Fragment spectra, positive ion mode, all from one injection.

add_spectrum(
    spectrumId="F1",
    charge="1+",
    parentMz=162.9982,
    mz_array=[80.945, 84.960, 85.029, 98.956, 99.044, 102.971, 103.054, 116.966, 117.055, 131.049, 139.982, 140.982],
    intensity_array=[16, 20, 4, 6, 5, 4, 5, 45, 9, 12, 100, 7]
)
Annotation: Reads as inorganic or metal-containing ion. A better scan would help confirm this. Estimated probability 0.78. It comes off at 73 s.

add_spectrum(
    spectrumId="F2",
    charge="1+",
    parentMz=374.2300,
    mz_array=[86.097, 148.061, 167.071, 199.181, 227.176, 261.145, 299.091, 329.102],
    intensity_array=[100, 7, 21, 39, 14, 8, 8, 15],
    annotation=["C5H12N+", "C5H10NO4+", "C9H11O3+", "C11H23N2O+", "C12H23N2O2+", "C11H21N2O5+", "", ""]
)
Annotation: [M+H]+ of C17H31N3O6; a weak lead is Ile-Ile-Glu, CCC(C)C(N)C(=O)NC(C(=O)NC(CCC(=O)O)C(=O)O)C(C)CC or something close to it. Estimated probability 0.51. It comes off at 73 s.
Structure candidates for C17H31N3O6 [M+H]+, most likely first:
Ile-Ile-Glu, CCC(C)C(N)C(=O)NC(C(=O)NC(CCC(=O)O)C(=O)O)C(C)CC: 0.16
Leu-Leu-Glu, CC(C)CC(N)C(=O)NC(CC(C)C)C(=O)NC(CCC(=O)O)C(=O)O: 0.10
Ile-Leu-Glu, CCC(C)C(N)C(=O)NC(CC(C)C)C(=O)NC(CCC(=O)O)C(=O)O: 0.07
Leu-Ile-Glu, CCC(C)C(NC(=O)C(N)CC(C)C)C(=O)NC(CCC(=O)O)C(=O)O: 0.05
other: 0.62

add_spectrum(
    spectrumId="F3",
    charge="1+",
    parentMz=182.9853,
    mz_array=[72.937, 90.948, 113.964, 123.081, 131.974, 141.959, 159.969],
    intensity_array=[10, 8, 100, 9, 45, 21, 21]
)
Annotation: Reads as inorganic or metal-containing ion. Estimated probability 0.80. It comes off at 74 s.

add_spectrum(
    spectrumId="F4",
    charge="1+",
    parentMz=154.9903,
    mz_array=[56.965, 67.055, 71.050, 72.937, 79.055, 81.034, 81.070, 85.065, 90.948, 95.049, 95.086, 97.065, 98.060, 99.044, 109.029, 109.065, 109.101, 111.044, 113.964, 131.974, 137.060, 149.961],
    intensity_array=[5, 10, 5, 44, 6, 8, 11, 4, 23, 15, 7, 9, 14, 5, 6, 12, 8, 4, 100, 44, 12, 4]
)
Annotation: Reads as inorganic or metal-containing ion. Estimated probability 0.80. It comes off at 74 s.

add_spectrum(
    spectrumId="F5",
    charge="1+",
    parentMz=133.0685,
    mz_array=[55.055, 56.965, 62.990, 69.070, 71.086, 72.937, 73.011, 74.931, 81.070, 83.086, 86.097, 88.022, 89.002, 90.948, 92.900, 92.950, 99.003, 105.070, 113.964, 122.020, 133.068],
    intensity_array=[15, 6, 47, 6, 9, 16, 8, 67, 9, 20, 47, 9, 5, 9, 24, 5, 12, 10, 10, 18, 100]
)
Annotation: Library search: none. No confident formula. Fragments with one fitting formula: 83.086 C6H11+, 71.086 C5H11+, 69.070 C5H9+, 55.055 C4H7+. It comes off at 74 s.

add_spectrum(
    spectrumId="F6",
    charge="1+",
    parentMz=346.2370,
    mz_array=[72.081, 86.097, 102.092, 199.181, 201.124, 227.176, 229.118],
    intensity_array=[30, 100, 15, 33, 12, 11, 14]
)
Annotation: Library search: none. No confident formula. Fragments with one fitting formula: 86.097 C5H12N+, 72.081 C4H10N+. Possible markers: 86.097 (leucine or isoleucine immonium). It comes off at 76 s.

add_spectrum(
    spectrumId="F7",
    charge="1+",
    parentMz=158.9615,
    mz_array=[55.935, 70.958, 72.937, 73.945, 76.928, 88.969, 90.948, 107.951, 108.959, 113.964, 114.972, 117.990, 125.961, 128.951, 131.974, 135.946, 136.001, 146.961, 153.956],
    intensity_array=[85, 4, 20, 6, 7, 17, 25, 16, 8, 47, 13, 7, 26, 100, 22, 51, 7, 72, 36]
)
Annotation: Reads as inorganic or metal-containing ion. Estimated probability 0.80. It comes off at 77 s.

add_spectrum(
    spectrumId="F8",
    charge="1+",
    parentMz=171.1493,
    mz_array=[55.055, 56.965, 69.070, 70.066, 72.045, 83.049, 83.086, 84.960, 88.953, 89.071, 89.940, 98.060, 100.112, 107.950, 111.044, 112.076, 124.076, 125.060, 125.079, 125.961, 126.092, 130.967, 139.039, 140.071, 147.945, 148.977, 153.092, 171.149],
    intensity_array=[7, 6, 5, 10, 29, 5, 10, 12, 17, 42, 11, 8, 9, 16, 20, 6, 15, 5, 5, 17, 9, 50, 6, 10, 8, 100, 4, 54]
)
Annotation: Ion formula probably C9H19N2O+. Much of the strong signal is not assigned to this ion. It comes off at 77 s.

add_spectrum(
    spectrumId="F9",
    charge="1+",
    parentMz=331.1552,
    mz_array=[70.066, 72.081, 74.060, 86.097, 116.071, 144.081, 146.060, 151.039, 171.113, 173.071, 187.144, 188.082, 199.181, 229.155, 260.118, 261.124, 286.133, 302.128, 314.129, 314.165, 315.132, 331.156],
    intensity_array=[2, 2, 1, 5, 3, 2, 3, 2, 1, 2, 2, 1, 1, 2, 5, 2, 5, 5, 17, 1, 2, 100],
    annotation=["C4H8N+", "C4H10N+", "C3H8NO+", "", "", "C10H10N+", "C9H8NO+", "", "", "C10H9N2O+", "", "C10H10N3O+", "", "", "C17H14N3+ (loss of C3H5NO)", "", "C19H16N3+ (loss of CH3NO)", "C19H16N3O+ (loss of CH3N)", "C20H16N3O+ (loss of NH3)", "", "", "precursor"]
)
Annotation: Ion formula probably C20H19N4O+. Estimated probability 0.57. It comes off at 77 s.

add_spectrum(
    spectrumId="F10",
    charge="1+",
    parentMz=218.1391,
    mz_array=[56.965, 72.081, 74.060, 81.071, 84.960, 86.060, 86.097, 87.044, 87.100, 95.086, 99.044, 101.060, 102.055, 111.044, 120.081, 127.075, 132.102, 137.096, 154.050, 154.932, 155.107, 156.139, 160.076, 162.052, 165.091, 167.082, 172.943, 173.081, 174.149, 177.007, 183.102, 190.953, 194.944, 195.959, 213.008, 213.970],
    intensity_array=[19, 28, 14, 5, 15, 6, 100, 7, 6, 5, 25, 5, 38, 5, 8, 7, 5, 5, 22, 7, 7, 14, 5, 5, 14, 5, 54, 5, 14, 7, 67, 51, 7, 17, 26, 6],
    annotation=["", "C4H10N+", "C3H8NO+", "C6H9+", "", "C4H8NO+", "C5H12N+", "C4H7O2+", "", "C7H11+", "C5H7O2+", "C5H9O2+", "C4H8NO2+", "C6H7O2+", "C8H10N+ (loss of C2H10O4)", "C7H11O2+ (loss of C3H9NO2)", "C6H14NO2+ (loss of C4H6O2)", "C9H13O+ (loss of CH7NO3)", "", "", "C9H15O2+ (loss of CH5NO2)", "C9H18NO+ (loss of CH2O3)", "", "", "C10H13O2+ (loss of 2 H2O + NH3)", "", "", "C8H13O4+ (loss of C2H7N)", "C9H20NO2+ (loss of CO2)", "", "C10H15O3+ (loss of H2O + NH3)", "", "", "", "", ""]
)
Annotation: Ion formula probably C10H20NO4+. Estimated probability 0.83. It comes off at 78 s.

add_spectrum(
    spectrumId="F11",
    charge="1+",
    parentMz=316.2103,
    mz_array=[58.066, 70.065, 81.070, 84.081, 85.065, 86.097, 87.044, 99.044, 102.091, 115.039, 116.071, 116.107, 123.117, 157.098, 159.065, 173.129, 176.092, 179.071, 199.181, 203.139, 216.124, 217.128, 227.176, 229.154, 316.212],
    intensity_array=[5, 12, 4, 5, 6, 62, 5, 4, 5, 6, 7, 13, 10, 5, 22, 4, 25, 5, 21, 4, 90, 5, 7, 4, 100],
    annotation=["C3H8N+", "C4H8N+", "C6H9+", "C5H10N+", "C5H9O+", "C5H12N+", "C4H7O2+", "C5H7O2+", "C5H12NO+", "C5H7O3+", "C5H10NO2+", "C6H14NO+", "C9H15+", "", "C7H11O4+", "", "C7H14NO4+", "", "", "", "C10H18NO4+", "", "", "", "precursor"]
)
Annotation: [M+H]+ of C16H29NO5; best candidate, uncertain: COC(=O)CCC(=O)OCCN1C(C)(C)CC(O)CC1(C)C. Estimated probability 0.56. It comes off at 79 s.
Structure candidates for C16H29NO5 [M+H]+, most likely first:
COC(=O)CCC(=O)OCCN1C(C)(C)CC(O)CC1(C)C: 0.56
C=C(CC(=O)OC)OOCCN1C(C)(C)CC(O)CC1(C)C: 0.04
other: 0.40

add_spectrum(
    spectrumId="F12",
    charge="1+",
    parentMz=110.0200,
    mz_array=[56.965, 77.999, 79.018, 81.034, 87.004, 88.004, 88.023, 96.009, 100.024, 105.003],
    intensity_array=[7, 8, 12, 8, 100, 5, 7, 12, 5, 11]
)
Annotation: Reads as magnesium adduct ion (MgC2H4N3O+). Estimated probability 0.91. It comes off at 80 s.

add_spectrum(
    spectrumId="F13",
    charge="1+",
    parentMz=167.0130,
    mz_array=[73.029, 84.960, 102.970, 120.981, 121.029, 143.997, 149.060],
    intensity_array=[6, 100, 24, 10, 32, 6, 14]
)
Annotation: Reads as calcium adduct ion (CaC5H7N2O2+). A better scan would help confirm this. Estimated probability 0.85. It comes off at 80 s.

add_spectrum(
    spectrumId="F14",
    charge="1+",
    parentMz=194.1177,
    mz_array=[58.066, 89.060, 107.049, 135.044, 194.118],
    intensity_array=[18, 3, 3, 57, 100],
    annotation=["C3H8N+", "", "C7H7O+ (loss of C4H9NO)", "C8H7O2+ (loss of C3H9N)", "precursor"]
)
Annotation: C11H16NO2+; most likely C11H16NO2 as [M]+. No structure assigned. Estimated probability 0.88. It comes off at 81 s.
Structure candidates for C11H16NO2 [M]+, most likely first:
(4-carboxyphenyl)methyl-trimethylazanium, C[N+](C)(C)Cc1ccc(C(=O)O)cc1: 0.57
(3-carboxyphenyl)methyl-trimethylazanium, C[N+](C)(C)Cc1cccc(C(=O)O)c1: 0.06
other: 0.37

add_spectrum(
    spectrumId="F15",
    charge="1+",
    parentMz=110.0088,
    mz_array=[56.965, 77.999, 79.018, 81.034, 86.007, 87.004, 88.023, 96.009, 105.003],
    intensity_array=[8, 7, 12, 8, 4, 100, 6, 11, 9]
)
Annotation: Reads as magnesium adduct ion (MgC3H4NO2+). Estimated probability 0.94. It comes off at 83 s.

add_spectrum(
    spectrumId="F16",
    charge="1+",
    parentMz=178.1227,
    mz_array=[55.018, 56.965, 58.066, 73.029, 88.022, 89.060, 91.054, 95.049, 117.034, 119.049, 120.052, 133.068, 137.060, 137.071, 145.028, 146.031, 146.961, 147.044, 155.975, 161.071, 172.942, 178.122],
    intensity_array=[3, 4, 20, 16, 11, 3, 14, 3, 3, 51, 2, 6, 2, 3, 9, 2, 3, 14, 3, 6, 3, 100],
    annotation=["C3H3O+", "", "C3H8N+", "", "", "", "C7H7+ (loss of C4H9NO)", "C6H7O+ (loss of C5H9N)", "", "C8H7O+ (loss of C3H9N)", "", "", "", "", "", "", "", "", "", "", "", "precursor"]
)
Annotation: Ion formula probably C11H16NO+. Estimated probability 0.78. It comes off at 84 s.
Structure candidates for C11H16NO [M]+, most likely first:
trimethyl(phenacyl)azanium, C[N+](C)(C)CC(=O)c1ccccc1: 0.25
(2-formylphenyl)methyl-trimethylazanium, C[N+](C)(C)Cc1ccccc1C=O: 0.20
(3-formylphenyl)methyl-trimethylazanium, C[N+](C)(C)Cc1cccc(C=O)c1: 0.05
(4-formylphenyl)methyl-trimethylazanium, C[N+](C)(C)Cc1ccc(C=O)cc1: 0.05
other: 0.45

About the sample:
Source given for the study: environmental samples
Mass spectrometer: Q Exactive
Preparation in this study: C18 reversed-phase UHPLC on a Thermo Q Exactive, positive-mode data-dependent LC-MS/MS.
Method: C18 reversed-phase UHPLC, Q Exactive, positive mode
Study: EMP 500 Metabolomics
Keywords: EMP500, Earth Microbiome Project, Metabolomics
